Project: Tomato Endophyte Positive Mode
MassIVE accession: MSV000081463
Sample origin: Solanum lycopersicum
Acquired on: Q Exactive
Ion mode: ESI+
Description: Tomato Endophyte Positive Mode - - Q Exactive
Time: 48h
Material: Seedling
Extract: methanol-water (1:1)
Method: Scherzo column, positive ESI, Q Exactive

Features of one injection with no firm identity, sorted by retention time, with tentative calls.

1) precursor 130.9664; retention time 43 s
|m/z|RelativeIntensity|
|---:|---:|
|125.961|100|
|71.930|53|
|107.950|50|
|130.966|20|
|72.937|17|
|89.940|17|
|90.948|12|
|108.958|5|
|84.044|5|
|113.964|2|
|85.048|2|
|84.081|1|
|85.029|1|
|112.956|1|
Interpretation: Likely inorganic or metal-containing ion. (p = 0.80)

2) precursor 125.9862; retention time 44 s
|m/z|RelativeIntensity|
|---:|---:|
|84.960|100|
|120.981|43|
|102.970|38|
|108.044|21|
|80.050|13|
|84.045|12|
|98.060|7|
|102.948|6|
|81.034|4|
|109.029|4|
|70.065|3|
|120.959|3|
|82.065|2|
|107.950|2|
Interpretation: Probably not a sample metabolite as such: calcium adduct ion, CaC3H4NO2+. (p = 0.65)

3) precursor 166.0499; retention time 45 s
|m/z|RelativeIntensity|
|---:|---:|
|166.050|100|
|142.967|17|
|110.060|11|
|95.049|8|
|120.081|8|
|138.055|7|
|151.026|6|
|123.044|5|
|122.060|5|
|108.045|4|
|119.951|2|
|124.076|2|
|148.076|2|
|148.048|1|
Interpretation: Likely formula C8H7NO3 ([M+H]+, ion C8H8NO3+). (p = 0.86).
Possible structures for C8H7NO3 [M+H]+ (probability): Coixol, COc1ccc2nc(O)oc2c1, p=0.45; 5-methoxy-3H-1,3-benzoxazol-2-one, COc1ccc2oc(=O)[nH]c2c1, p=0.11; none of these, p=0.44
Peak formulas, by exact mass: m/z 95.049 C6H7O+ (C2HNO2 lost); m/z 108.045 C6H6NO+ (C2H2O2 lost); m/z 110.060 C6H8NO+ (C2O2 lost); m/z 122.060 C7H8NO+ (CO2 lost); m/z 123.044 C7H7O2+ (HNCO lost); m/z 138.055 C7H8NO2+ (CO lost); m/z 151.026 C7H5NO3+•; m/z 166.050 C8H8NO3+ precursor

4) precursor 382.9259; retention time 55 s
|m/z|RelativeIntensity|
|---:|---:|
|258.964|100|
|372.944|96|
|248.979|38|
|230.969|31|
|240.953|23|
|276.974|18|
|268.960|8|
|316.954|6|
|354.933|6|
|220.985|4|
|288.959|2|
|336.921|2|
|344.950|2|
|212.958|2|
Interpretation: Likely inorganic or metal-containing ion. (p = 0.80)

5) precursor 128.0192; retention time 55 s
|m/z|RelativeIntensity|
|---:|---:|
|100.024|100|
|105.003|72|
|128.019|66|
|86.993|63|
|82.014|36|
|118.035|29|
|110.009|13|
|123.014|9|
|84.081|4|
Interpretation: Probably not a sample metabolite as such: magnesium adduct ion, MgC3H6NO3+. (p = 0.73)

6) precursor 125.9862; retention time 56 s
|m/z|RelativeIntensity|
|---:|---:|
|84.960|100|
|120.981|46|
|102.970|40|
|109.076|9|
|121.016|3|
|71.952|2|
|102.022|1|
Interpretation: Probably not a sample metabolite as such: calcium adduct ion, CaC3H4NO2+. (p = 0.65)

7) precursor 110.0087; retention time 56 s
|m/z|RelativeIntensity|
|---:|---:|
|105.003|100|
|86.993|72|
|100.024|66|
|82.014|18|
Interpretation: Probably not a sample metabolite as such: magnesium adduct ion, MgC3H4NO2+. (p = 0.96)

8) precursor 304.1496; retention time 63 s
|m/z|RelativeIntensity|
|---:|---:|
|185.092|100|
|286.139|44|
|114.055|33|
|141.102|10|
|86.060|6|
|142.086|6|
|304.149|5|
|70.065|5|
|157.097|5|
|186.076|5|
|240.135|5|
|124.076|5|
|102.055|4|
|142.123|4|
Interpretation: [M+H]+ of C12H21N3O6, probably Nicotianamine, NC(CCNC(CCN1CCC1C(=O)O)C(=O)O)C(=O)O. (p = 0.76).
Possible structures for C12H21N3O6 [M+H]+ (probability): Nicotianamine, NC(CCNC(CCN1CCC1C(=O)O)C(=O)O)C(=O)O, p=0.76; none of these, p=0.24
Peak formulas, by exact mass: m/z 70.065 C4H8N+; m/z 86.060 C4H8NO+; m/z 102.055 C4H8NO2+; m/z 114.055 C5H8NO2+ from *CN1CCC1C(=O)O; m/z 124.076 C7H10NO+; m/z 141.102 C7H13N2O+; m/z 142.086 C7H12NO2+; m/z 142.123 C8H16NO+; m/z 157.097 C7H13N2O2+; m/z 185.092 C8H13N2O3+; m/z 186.076 C8H12NO4+ from *C(CCN1CCC1C(=O)O)C(=O)O; m/z 240.135 C11H18N3O3+ (CH2O2 + H2O lost); m/z 286.139 C12H20N3O5+ (H2O lost); m/z 304.149 C12H22N3O6+ precursor

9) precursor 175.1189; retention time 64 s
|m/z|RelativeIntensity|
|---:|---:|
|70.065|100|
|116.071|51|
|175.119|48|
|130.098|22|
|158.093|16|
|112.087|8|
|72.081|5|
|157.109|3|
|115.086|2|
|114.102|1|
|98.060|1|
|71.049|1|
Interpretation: [M+H]+ of C6H14N4O2, probably Arginine, NC(N)=NCCCC(N)C(=O)O. (p = 0.84).
Possible structures for C6H14N4O2 [M+H]+ (probability): Arginine, NC(N)=NCCCC(N)C(=O)O, p=0.84; none of these, p=0.16
Peak formulas, by exact mass: m/z 70.065 C4H8N+; m/z 72.081 C4H10N+; m/z 112.087 C5H10N3+ (CH5NO2 lost); m/z 116.071 C5H10NO2+ from *CCCC(N)C(=O)O; m/z 130.098 C5H12N3O+ (CH3NO lost); m/z 158.093 C6H12N3O2+ (NH3 lost); m/z 175.119 C6H15N4O2+ precursor

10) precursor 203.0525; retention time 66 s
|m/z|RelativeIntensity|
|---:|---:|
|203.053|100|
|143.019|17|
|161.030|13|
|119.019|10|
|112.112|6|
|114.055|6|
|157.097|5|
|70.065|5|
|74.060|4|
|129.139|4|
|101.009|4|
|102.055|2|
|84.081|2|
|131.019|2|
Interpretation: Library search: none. Formula: undetermined.

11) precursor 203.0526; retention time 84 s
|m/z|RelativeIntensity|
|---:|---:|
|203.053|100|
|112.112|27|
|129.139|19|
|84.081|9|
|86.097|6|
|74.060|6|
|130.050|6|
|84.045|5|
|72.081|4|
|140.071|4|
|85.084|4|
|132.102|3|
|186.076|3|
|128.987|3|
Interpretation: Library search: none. Formula: undetermined. Small ions: 130.050 C5H8NO3+, 84.045 C4H6NO+. Commonly read as 84.045 (glutamate or glutamine fragment), though other structures fit.

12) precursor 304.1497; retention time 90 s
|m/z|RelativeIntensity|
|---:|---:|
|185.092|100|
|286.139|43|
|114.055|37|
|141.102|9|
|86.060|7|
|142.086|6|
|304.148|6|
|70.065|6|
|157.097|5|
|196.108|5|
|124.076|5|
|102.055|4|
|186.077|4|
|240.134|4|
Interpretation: [M+H]+ of C12H21N3O6, probably Nicotianamine, NC(CCNC(CCN1CCC1C(=O)O)C(=O)O)C(=O)O. (p = 0.75).
Possible structures for C12H21N3O6 [M+H]+ (probability): Nicotianamine, NC(CCNC(CCN1CCC1C(=O)O)C(=O)O)C(=O)O, p=0.75; none of these, p=0.25
Peak formulas, by exact mass: m/z 70.065 C4H8N+; m/z 86.060 C4H8NO+; m/z 102.055 C4H8NO2+; m/z 114.055 C5H8NO2+ from *CN1CCC1C(=O)O; m/z 124.076 C7H10NO+; m/z 141.102 C7H13N2O+; m/z 142.086 C7H12NO2+; m/z 157.097 C7H13N2O2+; m/z 185.092 C8H13N2O3+; m/z 196.108 C9H14N3O2+; m/z 286.139 C12H20N3O5+ (H2O lost); m/z 304.148 C12H22N3O6+ precursor

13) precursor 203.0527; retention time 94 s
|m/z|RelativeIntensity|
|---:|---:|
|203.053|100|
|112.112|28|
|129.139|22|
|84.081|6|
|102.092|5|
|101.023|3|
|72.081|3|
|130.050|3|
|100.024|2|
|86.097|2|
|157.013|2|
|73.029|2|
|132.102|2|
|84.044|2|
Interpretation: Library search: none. Formula: undetermined. Small ions: 130.050 C5H8NO3+, 84.044 C4H6NO+, 73.029 C3H5O2+.

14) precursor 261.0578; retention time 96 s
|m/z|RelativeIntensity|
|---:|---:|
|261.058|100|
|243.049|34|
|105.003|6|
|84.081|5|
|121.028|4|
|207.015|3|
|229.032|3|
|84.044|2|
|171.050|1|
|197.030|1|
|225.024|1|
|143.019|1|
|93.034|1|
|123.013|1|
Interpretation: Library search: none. Formula: undetermined. Neutral losses: H2O to 243.049. Small ions: 84.044 C4H6NO+.

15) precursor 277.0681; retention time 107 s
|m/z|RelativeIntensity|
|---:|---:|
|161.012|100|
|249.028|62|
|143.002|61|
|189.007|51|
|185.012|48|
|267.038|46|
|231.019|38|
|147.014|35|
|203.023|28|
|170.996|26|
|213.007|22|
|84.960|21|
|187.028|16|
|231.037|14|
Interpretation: Probably not a sample metabolite as such: calcium adduct ion, CaC6H18N2O6Na+. (p = 0.56)

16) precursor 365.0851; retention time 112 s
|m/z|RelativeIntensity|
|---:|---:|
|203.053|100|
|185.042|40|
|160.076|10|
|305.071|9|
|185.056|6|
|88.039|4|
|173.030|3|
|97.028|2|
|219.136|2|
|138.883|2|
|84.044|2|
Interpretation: Likely formula C15H18O9 ([M+Na]+, ion C15H18NaO9+). A better scan would help confirm this. (p = 0.77).
Possible structures for C15H18O9 [M+Na]+ (probability): Caffeic acid hexoside, O=C(C=Cc1ccc(O)c(O)c1)OC1OC(CO)C(O)C(O)C1O, p=0.10; O=CC(OC(=O)C=Cc1ccc(O)c(O)c1)C(O)C(O)C(O)CO, p=0.03; none of these, p=0.87
Peak formulas, by exact mass: m/z 185.042 C6H10NaO5+; m/z 203.053 C6H12NaO6+

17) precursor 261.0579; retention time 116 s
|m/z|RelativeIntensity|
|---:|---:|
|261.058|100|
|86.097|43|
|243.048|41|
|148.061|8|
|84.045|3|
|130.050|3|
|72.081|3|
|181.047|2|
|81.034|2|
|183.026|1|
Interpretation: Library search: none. Formula: undetermined. Neutral losses: H2O to 243.048. Small ions: 130.050 C5H8NO3+, 84.045 C4H6NO+.

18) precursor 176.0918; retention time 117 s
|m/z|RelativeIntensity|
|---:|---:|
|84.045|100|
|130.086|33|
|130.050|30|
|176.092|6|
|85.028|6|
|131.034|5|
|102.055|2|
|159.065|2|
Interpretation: [M+H]+ of C7H13NO4, probably Poly(gamma-ethyl L-glutamate), CCOC(=O)CCC(N)C(=O)O. (p = 0.77).
Possible structures for C7H13NO4 [M+H]+ (probability): Poly(gamma-ethyl L-glutamate), CCOC(=O)CCC(N)C(=O)O, p=0.77; none of these, p=0.23
Peak formulas, by exact mass: m/z 84.045 C4H6NO+ (C3H8O3 lost); m/z 85.028 C4H5O2+ (C3H9NO2 lost); m/z 130.050 C5H8NO3+ (C2H6O lost); m/z 130.086 C6H12NO2+ (CH2O2 lost); m/z 131.034 C5H7O4+ (C2H7N lost); m/z 176.092 C7H14NO4+ precursor

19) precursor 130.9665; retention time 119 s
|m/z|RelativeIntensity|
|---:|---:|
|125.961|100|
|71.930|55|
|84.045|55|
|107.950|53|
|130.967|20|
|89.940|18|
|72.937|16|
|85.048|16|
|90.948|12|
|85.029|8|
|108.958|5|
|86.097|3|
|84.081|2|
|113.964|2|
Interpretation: Likely inorganic or metal-containing ion. (p = 0.80)

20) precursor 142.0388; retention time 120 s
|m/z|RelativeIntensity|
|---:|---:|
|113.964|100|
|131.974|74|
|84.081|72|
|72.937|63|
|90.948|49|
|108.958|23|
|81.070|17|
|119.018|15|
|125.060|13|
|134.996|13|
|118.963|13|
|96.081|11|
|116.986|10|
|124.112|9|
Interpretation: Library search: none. Formula: undetermined.

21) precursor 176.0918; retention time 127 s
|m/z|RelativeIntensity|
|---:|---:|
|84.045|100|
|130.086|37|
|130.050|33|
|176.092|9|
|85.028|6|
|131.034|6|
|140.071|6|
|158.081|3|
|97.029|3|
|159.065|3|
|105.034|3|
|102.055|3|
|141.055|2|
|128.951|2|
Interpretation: [M+H]+ of C7H13NO4, probably Poly(gamma-ethyl L-glutamate), CCOC(=O)CCC(N)C(=O)O. (p = 0.76).
Possible structures for C7H13NO4 [M+H]+ (probability): Poly(gamma-ethyl L-glutamate), CCOC(=O)CCC(N)C(=O)O, p=0.76; none of these, p=0.24
Peak formulas, by exact mass: m/z 84.045 C4H6NO+ (C3H8O3 lost); m/z 85.028 C4H5O2+ (C3H9NO2 lost); m/z 130.050 C5H8NO3+ (C2H6O lost); m/z 130.086 C6H12NO2+ (CH2O2 lost); m/z 131.034 C5H7O4+ (C2H7N lost); m/z 140.071 C7H10NO2+ (2 H2O lost); m/z 176.092 C7H14NO4+ precursor

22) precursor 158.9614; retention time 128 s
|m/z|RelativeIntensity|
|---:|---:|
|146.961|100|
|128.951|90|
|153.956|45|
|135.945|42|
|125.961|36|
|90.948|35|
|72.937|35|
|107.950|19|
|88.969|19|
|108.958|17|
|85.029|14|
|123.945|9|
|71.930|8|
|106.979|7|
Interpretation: Likely inorganic or metal-containing ion. (p = 0.80)

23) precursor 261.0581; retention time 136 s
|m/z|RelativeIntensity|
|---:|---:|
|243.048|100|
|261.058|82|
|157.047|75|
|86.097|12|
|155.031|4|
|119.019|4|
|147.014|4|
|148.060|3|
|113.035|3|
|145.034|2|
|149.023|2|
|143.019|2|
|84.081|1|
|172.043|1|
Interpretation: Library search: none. Formula: undetermined. Neutral losses: H2O to 243.048.

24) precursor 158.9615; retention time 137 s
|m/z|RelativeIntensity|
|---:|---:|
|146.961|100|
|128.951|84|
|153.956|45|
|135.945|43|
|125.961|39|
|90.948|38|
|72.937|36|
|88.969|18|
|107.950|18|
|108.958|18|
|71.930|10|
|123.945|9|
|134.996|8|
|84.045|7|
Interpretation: Likely inorganic or metal-containing ion. (p = 0.80)

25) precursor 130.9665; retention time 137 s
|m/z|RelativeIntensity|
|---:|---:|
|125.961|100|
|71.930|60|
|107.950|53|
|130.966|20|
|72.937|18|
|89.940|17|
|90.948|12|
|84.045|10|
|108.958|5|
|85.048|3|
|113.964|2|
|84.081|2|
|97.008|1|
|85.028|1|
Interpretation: Likely inorganic or metal-containing ion. (p = 0.80)

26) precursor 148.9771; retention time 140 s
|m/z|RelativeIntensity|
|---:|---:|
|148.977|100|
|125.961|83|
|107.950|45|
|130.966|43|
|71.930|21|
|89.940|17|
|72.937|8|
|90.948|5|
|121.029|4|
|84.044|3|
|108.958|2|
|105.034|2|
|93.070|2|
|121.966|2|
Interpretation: Probably not a sample metabolite as such: iron adduct ion, FeC2H7NO3+. (p = 0.97)

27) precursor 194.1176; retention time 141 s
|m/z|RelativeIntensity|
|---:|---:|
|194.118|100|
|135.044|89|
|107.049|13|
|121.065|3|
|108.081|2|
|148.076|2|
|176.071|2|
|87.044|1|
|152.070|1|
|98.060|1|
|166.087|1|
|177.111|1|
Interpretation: Tentatively (4-carboxyphenyl)methyl-trimethylazanium, C[N+](C)(C)Cc1ccc(C(=O)O)cc1 or a related isomer (C11H16NO2, [M]+). (p = 0.52).
Possible structures for C11H16NO2 [M]+ (probability): (4-carboxyphenyl)methyl-trimethylazanium, C[N+](C)(C)Cc1ccc(C(=O)O)cc1, p=0.33; (3-carboxyphenyl)methyl-trimethylazanium, C[N+](C)(C)Cc1cccc(C(=O)O)c1, p=0.06; none of these, p=0.61
Peak formulas, by exact mass: m/z 107.049 C7H7O+ (C4H9NO lost); m/z 135.044 C8H7O2+ (C3H9N lost); m/z 194.118 C11H16NO2+ precursor

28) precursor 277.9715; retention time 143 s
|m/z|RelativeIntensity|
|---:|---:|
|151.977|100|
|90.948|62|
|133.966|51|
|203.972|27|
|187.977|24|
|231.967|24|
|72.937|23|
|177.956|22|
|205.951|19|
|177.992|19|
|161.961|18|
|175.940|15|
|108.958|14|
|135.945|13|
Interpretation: Likely inorganic or metal-containing ion. (p = 0.80)

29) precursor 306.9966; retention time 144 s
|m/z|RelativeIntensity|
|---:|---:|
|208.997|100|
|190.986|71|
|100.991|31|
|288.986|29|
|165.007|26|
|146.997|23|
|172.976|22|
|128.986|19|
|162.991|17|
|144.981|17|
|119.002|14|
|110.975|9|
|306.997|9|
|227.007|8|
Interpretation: Probably not a sample metabolite as such: calcium adduct ion, CaC8H11O10+. (p = 0.92)
